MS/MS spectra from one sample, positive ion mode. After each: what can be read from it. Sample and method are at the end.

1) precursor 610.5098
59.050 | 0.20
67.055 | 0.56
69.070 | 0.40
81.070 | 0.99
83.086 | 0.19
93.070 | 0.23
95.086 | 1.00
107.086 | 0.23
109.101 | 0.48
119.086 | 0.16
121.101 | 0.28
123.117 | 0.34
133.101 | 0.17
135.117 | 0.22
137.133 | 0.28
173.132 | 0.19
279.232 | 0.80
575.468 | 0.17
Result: A weak lead: FA 36:4;O4, C36H64O6, [M+NH4]+. It comes off at 5.7 min.
Peaks: m/z 575.468 C36H63O5+ loss of H2O + NH3; m/z 279.232 C18H31O2+; m/z 173.132 C13H17+; m/z 137.133 C10H17+; m/z 135.117 C10H15+; m/z 123.117 C9H15+; m/z 119.086 C9H11+; m/z 109.101 C8H13+; m/z 107.086 C8H11+; m/z 95.086 C7H11+; m/z 93.070 C7H9+; m/z 83.086 C6H11+; m/z 81.070 C6H9+; m/z 69.070 C5H9+; m/z 67.055 C5H7+; m/z 59.050 C3H7O+

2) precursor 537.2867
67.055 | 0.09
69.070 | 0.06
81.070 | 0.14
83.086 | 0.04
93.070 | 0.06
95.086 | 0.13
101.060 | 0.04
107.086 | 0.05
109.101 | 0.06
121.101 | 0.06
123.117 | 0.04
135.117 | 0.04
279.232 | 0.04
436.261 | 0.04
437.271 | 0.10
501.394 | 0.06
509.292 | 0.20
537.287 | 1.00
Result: Likely formula C33H36N4O3 ([M+H]+, ion C33H37N4O3+). It comes off at 5.7 min.
Peaks: m/z 537.287 precursor; m/z 509.292 C32H37N4O2+ loss of CO; m/z 437.271 C29H33N4+; m/z 135.117 C10H15+; m/z 123.117 C9H15+; m/z 109.101 C8H13+; m/z 107.086 C8H11+; m/z 101.060 C5H9O2+; m/z 95.086 C7H11+; m/z 93.070 C7H9+; m/z 83.086 C6H11+; m/z 81.070 C6H9+; m/z 69.070 C5H9+; m/z 67.055 C5H7+

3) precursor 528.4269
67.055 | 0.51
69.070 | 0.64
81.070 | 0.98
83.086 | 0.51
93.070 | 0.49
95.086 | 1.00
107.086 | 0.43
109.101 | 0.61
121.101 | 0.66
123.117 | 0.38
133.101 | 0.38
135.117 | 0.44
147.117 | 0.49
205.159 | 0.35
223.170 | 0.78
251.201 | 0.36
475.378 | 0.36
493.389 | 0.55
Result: Likely formula C30H54O6 ([M+NH4]+, ion C30H58NO6+). A better scan would help confirm this. It comes off at 5.7 min.
Peaks: m/z 493.389 C30H53O5+ loss of H2O + NH3; m/z 475.378 C30H51O4+ loss of 2 H2O + NH3; m/z 251.201 C16H27O2+; m/z 223.170 C14H23O2+; m/z 205.159 C14H21O+; m/z 147.117 C11H15+; m/z 135.117 C10H15+; m/z 123.117 C9H15+; m/z 109.101 C8H13+; m/z 107.086 C8H11+; m/z 95.086 C7H11+; m/z 93.070 C7H9+; m/z 83.086 C6H11+; m/z 81.070 C6H9+; m/z 69.070 C5H9+; m/z 67.055 C5H7+

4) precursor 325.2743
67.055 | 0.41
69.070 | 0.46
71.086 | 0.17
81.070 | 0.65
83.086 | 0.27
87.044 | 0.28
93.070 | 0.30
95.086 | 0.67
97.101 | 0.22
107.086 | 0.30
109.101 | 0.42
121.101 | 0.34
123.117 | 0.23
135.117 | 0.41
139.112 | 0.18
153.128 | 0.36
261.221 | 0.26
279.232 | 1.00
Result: Likely formula C20H36O3 ([M+H]+, ion C20H37O3+). Likely class: Fatty Acyls. It comes off at 5.7 min.
Peaks: m/z 279.232 C18H31O2+ loss of C2H6O; m/z 261.221 C18H29O+ loss of C2H8O2; m/z 153.128 C10H17O+; m/z 139.112 C9H15O+; m/z 135.117 C10H15+; m/z 123.117 C9H15+; m/z 109.101 C8H13+; m/z 107.086 C8H11+; m/z 97.101 C7H13+; m/z 95.086 C7H11+; m/z 93.070 C7H9+; m/z 87.044 C4H7O2+; m/z 83.086 C6H11+; m/z 81.070 C6H9+; m/z 71.086 C5H11+; m/z 69.070 C5H9+; m/z 67.055 C5H7+

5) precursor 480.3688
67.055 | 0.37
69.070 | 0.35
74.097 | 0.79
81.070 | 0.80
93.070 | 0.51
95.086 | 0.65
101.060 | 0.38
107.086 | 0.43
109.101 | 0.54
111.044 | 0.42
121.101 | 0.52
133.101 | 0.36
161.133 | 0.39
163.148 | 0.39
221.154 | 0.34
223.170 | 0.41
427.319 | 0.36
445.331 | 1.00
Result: Losses from the precursor: H2O + NH3 to 445.331. Tentative formulas, best first: C28H50NO5+, score 0.82. Assuming C28H50NO5+: fragment formulas: 445.331 C28H45O4+, 427.319 C28H43O3+, 223.170 C14H23O2+, 221.154 C14H21O2+, 163.148 C12H19+, 161.133 C12H17+, 111.044 C6H7O2+, 109.101 C8H13+, 107.086 C8H11+, 101.060 C5H9O2+, 95.086 C7H11+, 93.070 C7H9+, 81.070 C6H9+, 74.097 C4H12N+, 69.070 C5H9+, 67.055 C5H7+. It comes off at 5.7 min.

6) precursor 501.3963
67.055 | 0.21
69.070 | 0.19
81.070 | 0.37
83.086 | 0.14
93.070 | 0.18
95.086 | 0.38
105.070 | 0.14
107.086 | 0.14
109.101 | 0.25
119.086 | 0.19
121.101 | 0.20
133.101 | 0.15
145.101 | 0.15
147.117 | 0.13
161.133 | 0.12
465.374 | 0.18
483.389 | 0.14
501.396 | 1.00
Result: Best ion formula, uncertain: C32H53O4+. A better scan would help confirm this. It comes off at 5.7 min.
Peaks: m/z 501.396 precursor; m/z 465.374 C32H49O2+ loss of 2 H2O; m/z 161.133 C12H17+; m/z 147.117 C11H15+; m/z 145.101 C11H13+; m/z 119.086 C9H11+; m/z 109.101 C8H13+; m/z 107.086 C8H11+; m/z 105.070 C8H9+; m/z 95.086 C7H11+; m/z 93.070 C7H9+; m/z 83.086 C6H11+; m/z 81.070 C6H9+; m/z 69.070 C5H9+; m/z 67.055 C5H7+

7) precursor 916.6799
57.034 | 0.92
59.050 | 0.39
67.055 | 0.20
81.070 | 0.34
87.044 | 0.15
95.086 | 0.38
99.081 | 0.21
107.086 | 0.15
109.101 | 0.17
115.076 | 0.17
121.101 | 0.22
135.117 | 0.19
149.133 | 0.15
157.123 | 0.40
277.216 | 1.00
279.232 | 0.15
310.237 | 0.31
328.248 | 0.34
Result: Low-mass fragments fit 149.133 C11H17+, 135.117 C10H15+, 109.101 C8H13+, 107.086 C8H11+, 95.086 C7H11+, 87.044 C4H7O2+, 81.070 C6H9+, 67.055 C5H7+, 59.050 C3H7O+, 57.034 C3H5O+. It comes off at 5.7 min.

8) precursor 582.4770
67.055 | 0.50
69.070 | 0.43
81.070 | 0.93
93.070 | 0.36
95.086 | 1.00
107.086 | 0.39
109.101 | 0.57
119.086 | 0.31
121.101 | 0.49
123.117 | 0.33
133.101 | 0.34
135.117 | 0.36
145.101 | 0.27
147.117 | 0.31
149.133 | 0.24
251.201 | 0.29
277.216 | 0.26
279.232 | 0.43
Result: Likely formula C34H60O6 ([M+NH4]+, ion C34H64NO6+). A better scan would help confirm this. It comes off at 5.7 min.
Peaks: m/z 279.232 C18H31O2+; m/z 277.216 C18H29O2+; m/z 251.201 C16H27O2+; m/z 149.133 C11H17+; m/z 147.117 C11H15+; m/z 145.101 C11H13+; m/z 135.117 C10H15+; m/z 123.117 C9H15+; m/z 119.086 C9H11+; m/z 109.101 C8H13+; m/z 107.086 C8H11+; m/z 95.086 C7H11+; m/z 93.070 C7H9+; m/z 81.070 C6H9+; m/z 69.070 C5H9+; m/z 67.055 C5H7+

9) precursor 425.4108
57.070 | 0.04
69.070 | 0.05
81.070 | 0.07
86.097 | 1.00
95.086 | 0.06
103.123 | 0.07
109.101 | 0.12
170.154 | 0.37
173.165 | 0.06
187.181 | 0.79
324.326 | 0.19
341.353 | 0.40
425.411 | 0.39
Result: Likely formula C26H52N2O2 ([M+H]+, ion C26H53N2O2+). It comes off at 5.8 min.
Peaks: m/z 425.411 precursor; m/z 341.353 C21H45N2O+ loss of C5H8O; m/z 324.326 C21H42NO+; m/z 187.181 C10H23N2O+; m/z 173.165 C9H21N2O+; m/z 170.154 C10H20NO+; m/z 109.101 C8H13+; m/z 103.123 C5H15N2+; m/z 95.086 C7H11+; m/z 86.097 C5H12N+; m/z 81.070 C6H9+; m/z 69.070 C5H9+; m/z 57.070 C4H9+

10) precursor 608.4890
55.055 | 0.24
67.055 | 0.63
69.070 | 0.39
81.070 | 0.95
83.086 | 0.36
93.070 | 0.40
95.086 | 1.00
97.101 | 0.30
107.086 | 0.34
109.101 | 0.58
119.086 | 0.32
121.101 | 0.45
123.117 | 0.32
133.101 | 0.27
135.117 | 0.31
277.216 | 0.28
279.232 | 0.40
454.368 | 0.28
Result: Tentative formulas, best first: C36H66NO6+, score 0.69. The first would be C36H62O6 as [M+NH4]+. Assuming C36H66NO6+: fragments: 279.232 C18H31O2+, 277.216 C18H29O2+, 135.117 C10H15+, 123.117 C9H15+, 119.086 C9H11+, 109.101 C8H13+, 107.086 C8H11+, 97.101 C7H13+, 95.086 C7H11+, 93.070 C7H9+, 83.086 C6H11+, 81.070 C6H9+, 69.070 C5H9+, 67.055 C5H7+, 55.055 C4H7+. It comes off at 5.8 min.

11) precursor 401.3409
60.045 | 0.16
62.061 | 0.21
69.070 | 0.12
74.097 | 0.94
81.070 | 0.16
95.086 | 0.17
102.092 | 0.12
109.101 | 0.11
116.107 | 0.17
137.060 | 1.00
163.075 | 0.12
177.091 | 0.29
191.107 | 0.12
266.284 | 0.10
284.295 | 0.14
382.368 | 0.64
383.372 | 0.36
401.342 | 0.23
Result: Likely formula C27H44O2 ([M+H]+, ion C27H45O2+). Some main peaks are unassigned, so the spectrum may be mixed. It comes off at 5.8 min.

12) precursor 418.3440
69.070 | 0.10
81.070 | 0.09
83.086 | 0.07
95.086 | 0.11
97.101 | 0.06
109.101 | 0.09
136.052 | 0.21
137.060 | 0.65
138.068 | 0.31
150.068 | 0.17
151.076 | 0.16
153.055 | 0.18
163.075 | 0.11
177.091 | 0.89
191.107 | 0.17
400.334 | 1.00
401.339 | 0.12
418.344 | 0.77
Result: Losses from the precursor: H2O to 400.334. Low-mass fragments fit 109.101 C8H13+, 97.101 C7H13+, 95.086 C7H11+, 83.086 C6H11+, 81.070 C6H9+, 69.070 C5H9+. Tentative formulas, best first: C25H44N3O2+, score 0.30; C23H49NO3P+, score 0.11. It comes off at 5.8 min.

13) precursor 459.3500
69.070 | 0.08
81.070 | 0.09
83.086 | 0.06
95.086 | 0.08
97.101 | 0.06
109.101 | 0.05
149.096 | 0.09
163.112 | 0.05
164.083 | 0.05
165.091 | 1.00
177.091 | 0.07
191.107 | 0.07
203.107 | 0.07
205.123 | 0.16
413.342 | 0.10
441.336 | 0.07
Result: Likely formula C29H46O4 ([M+H]+, ion C29H47O4+). Likely class: Prenol lipids. It comes off at 5.8 min.
Peaks: m/z 441.336 C29H45O3+ loss of H2O; m/z 413.342 C28H45O2+ loss of CH2O2; m/z 205.123 C13H17O2+; m/z 203.107 C13H15O2+; m/z 191.107 C12H15O2+; m/z 177.091 C11H13O2+; m/z 165.091 C10H13O2+; m/z 163.112 C11H15O+; m/z 149.096 C10H13O+; m/z 109.101 C8H13+; m/z 97.101 C7H13+; m/z 95.086 C7H11+; m/z 83.086 C6H11+; m/z 81.070 C6H9+; m/z 69.070 C5H9+
Structure candidates for C29H46O4 [M+H]+, most likely first: CC(=CCCC(C)CCCC(C)CCCC1(C)CCc2c(C)c(O)c(C)c(C)c2O1)C(=O)O (in silico) 0.14; Cc1c(C)c2c(c(C=O)c1O)CCC(C)(C(=O)CCC(C)CCCC(C)CCCC(C)C)O2 0.10; something else 0.76

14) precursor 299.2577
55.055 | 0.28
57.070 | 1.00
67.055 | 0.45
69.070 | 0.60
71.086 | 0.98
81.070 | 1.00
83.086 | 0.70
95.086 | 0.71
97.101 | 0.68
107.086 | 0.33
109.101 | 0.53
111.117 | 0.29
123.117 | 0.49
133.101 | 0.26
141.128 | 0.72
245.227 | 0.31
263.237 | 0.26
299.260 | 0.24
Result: Likely formula C18H34O3 ([M+H]+, ion C18H35O3+). It comes off at 5.8 min.
Peaks: m/z 299.260 precursor; m/z 263.237 C18H31O+ loss of 2 H2O; m/z 245.227 C18H29+ loss of 3 H2O; m/z 141.128 C9H17O+; m/z 123.117 C9H15+; m/z 111.117 C8H15+; m/z 109.101 C8H13+; m/z 107.086 C8H11+; m/z 97.101 C7H13+; m/z 95.086 C7H11+; m/z 83.086 C6H11+; m/z 81.070 C6H9+; m/z 71.086 C5H11+; m/z 69.070 C5H9+; m/z 67.055 C5H7+; m/z 57.070 C4H9+; m/z 55.055 C4H7+
Structure candidates for C18H34O3 [M+H]+, most likely first: 9-Oxooctadecanoic acid, CCCCCCCCCC(=O)CCCCCCCC(=O)O 0.46; 10-Oxooctadecanoic acid, CCCCCCCCC(=O)CCCCCCCCC(=O)O 0.05; FA 18:1+1O, CCCCCCCCC1OC1CCCCCCCC(=O)O 0.04; something else 0.45

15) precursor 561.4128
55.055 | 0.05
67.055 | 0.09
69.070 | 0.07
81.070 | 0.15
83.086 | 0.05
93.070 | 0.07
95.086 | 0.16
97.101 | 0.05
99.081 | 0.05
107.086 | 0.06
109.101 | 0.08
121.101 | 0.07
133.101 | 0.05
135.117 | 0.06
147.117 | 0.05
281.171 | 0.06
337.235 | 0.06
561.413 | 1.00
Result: Low-mass fragments fit 147.117 C11H15+, 135.117 C10H15+, 109.101 C8H13+, 107.086 C8H11+, 97.101 C7H13+, 95.086 C7H11+, 93.070 C7H9+, 83.086 C6H11+, 81.070 C6H9+, 69.070 C5H9+, 67.055 C5H7+, 55.055 C4H7+. Tentative formulas, best first: C29H57N2O8+, score 0.37. It comes off at 5.8 min.

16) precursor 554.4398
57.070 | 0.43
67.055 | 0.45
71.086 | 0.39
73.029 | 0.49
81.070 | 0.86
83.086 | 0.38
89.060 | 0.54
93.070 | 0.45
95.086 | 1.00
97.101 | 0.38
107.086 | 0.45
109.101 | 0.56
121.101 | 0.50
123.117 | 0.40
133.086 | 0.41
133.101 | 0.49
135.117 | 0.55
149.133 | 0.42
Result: Likely formula C32H56O6 ([M+NH4]+, ion C32H60NO6+). It comes off at 5.8 min.
Peaks: m/z 149.133 C11H17+; m/z 135.117 C10H15+; m/z 123.117 C9H15+; m/z 109.101 C8H13+; m/z 107.086 C8H11+; m/z 97.101 C7H13+; m/z 95.086 C7H11+; m/z 93.070 C7H9+; m/z 83.086 C6H11+; m/z 81.070 C6H9+; m/z 73.029 C3H5O2+; m/z 71.086 C5H11+; m/z 67.055 C5H7+; m/z 57.070 C4H9+

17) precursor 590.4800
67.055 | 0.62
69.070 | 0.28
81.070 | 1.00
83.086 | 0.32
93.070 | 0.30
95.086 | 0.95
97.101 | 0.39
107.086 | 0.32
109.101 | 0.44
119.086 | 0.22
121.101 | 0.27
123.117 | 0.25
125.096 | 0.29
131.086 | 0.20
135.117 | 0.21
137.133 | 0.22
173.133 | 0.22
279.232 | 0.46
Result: Best ion formula, uncertain: C36H64NO5+. It comes off at 5.8 min.
Peaks: m/z 279.232 C18H31O2+; m/z 173.133 C13H17+; m/z 137.133 C10H17+; m/z 135.117 C10H15+; m/z 131.086 C10H11+; m/z 125.096 C8H13O+; m/z 123.117 C9H15+; m/z 119.086 C9H11+; m/z 109.101 C8H13+; m/z 107.086 C8H11+; m/z 97.101 C7H13+; m/z 95.086 C7H11+; m/z 93.070 C7H9+; m/z 83.086 C6H11+; m/z 81.070 C6H9+; m/z 69.070 C5H9+; m/z 67.055 C5H7+

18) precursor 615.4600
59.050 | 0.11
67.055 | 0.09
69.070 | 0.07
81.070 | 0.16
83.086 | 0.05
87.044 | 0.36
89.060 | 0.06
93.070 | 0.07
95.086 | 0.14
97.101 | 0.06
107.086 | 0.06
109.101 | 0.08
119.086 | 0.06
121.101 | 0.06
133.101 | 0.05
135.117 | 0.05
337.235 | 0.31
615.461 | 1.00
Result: Likely formula C36H64O6 ([M+Na]+, ion C36H64NaO6+). A better scan would help confirm this. It comes off at 5.8 min.
Peaks: m/z 615.461 precursor; m/z 337.235 C18H34NaO4+; m/z 135.117 C10H15+; m/z 119.086 C9H11+; m/z 109.101 C8H13+; m/z 107.086 C8H11+; m/z 97.101 C7H13+; m/z 95.086 C7H11+; m/z 93.070 C7H9+; m/z 87.044 C4H7O2+; m/z 83.086 C6H11+; m/z 81.070 C6H9+; m/z 69.070 C5H9+; m/z 67.055 C5H7+; m/z 59.050 C3H7O+

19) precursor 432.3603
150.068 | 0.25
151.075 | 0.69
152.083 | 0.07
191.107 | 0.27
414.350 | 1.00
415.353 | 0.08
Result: Losses from the precursor: H2O to 414.350. Tentative formulas, best first: C26H46N3O2+, score 0.45. It comes off at 5.8 min.

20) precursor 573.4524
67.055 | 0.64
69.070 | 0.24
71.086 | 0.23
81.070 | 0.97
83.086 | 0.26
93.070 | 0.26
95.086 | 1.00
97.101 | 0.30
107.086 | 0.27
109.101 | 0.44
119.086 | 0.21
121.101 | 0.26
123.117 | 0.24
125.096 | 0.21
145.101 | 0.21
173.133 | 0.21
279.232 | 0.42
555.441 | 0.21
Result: Best ion formula, uncertain: C34H62NaO5+. The call may need more than this one scan. It comes off at 5.8 min.
Peaks: m/z 555.441 C34H60NaO4+ loss of H2O; m/z 279.232 C18H31O2+; m/z 173.133 C13H17+; m/z 145.101 C11H13+; m/z 125.096 C8H13O+; m/z 123.117 C9H15+; m/z 119.086 C9H11+; m/z 109.101 C8H13+; m/z 107.086 C8H11+; m/z 97.101 C7H13+; m/z 95.086 C7H11+; m/z 93.070 C7H9+; m/z 83.086 C6H11+; m/z 81.070 C6H9+; m/z 71.086 C5H11+; m/z 69.070 C5H9+; m/z 67.055 C5H7+

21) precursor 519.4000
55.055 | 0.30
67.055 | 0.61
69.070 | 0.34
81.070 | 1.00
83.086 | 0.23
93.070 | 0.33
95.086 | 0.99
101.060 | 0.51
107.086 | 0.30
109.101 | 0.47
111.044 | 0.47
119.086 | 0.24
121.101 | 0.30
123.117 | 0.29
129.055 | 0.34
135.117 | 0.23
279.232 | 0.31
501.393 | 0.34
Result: Tentative formulas, best first: C27H55N2O7+, score 0.58. The first would be C27H54N2O7 as [M+H]+. Assuming C27H55N2O7+: fragment formulas: 501.393 C27H53N2O6+, 279.232 C18H31O2+, 135.117 C10H15+, 129.055 C6H9O3+, 123.117 C9H15+, 119.086 C9H11+, 111.044 C6H7O2+, 109.101 C8H13+, 107.086 C8H11+, 101.060 C5H9O2+, 95.086 C7H11+, 93.070 C7H9+, 83.086 C6H11+, 81.070 C6H9+, 69.070 C5H9+, 67.055 C5H7+, 55.055 C4H7+. It comes off at 5.8 min.

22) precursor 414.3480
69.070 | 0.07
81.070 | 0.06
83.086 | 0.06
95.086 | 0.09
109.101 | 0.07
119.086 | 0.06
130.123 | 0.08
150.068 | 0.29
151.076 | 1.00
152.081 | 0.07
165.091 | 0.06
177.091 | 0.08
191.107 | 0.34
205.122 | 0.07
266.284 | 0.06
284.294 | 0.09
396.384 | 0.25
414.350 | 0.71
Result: Best ion formula, uncertain: C28H45O2+. The selected precursor is its M+1 isotope peak. It comes off at 5.9 min.

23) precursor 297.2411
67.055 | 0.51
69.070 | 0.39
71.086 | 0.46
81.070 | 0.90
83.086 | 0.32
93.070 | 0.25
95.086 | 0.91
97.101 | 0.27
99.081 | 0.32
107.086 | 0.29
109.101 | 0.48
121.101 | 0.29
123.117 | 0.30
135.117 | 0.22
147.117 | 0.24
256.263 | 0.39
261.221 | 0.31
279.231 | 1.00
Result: Ion formula C18H33O3+; adduct and structure open. A better scan would help confirm this. It comes off at 5.9 min.
Peaks: m/z 279.231 C18H31O2+ loss of H2O; m/z 261.221 C18H29O+ loss of 2 H2O; m/z 147.117 C11H15+; m/z 135.117 C10H15+; m/z 123.117 C9H15+; m/z 109.101 C8H13+; m/z 107.086 C8H11+; m/z 99.081 C6H11O+; m/z 97.101 C7H13+; m/z 95.086 C7H11+; m/z 93.070 C7H9+; m/z 83.086 C6H11+; m/z 81.070 C6H9+; m/z 71.086 C5H11+; m/z 69.070 C5H9+; m/z 67.055 C5H7+

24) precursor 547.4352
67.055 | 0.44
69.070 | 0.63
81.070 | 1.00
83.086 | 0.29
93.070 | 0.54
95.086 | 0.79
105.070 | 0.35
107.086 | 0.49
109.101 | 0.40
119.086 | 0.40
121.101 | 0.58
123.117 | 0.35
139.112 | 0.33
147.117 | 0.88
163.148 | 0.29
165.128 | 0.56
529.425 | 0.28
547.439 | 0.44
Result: Best ion formula, uncertain: C34H59O5+. It comes off at 5.9 min.
Peaks: m/z 547.439 precursor; m/z 529.425 C34H57O4+ loss of H2O; m/z 165.128 C11H17O+; m/z 163.148 C12H19+; m/z 147.117 C11H15+; m/z 139.112 C9H15O+; m/z 123.117 C9H15+; m/z 119.086 C9H11+; m/z 109.101 C8H13+; m/z 107.086 C8H11+; m/z 105.070 C8H9+; m/z 95.086 C7H11+; m/z 93.070 C7H9+; m/z 83.086 C6H11+; m/z 81.070 C6H9+; m/z 69.070 C5H9+; m/z 67.055 C5H7+

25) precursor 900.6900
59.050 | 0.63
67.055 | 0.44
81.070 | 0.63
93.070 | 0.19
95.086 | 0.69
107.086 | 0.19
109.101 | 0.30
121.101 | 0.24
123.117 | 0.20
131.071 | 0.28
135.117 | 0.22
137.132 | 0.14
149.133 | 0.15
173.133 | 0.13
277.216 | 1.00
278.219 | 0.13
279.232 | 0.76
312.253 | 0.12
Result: Low-mass fragments fit 173.133 C13H17+, 149.133 C11H17+, 137.132 C10H17+, 135.117 C10H15+, 123.117 C9H15+, 109.101 C8H13+, 107.086 C8H11+, 95.086 C7H11+, 93.070 C7H9+, 81.070 C6H9+, 67.055 C5H7+, 59.050 C3H7O+. It comes off at 5.9 min.

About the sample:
Instrument: Q Exactive
Sample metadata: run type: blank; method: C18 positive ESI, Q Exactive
Project: Amerindians UrbanizationGradient
Keywords: feces, urine, skin, urban
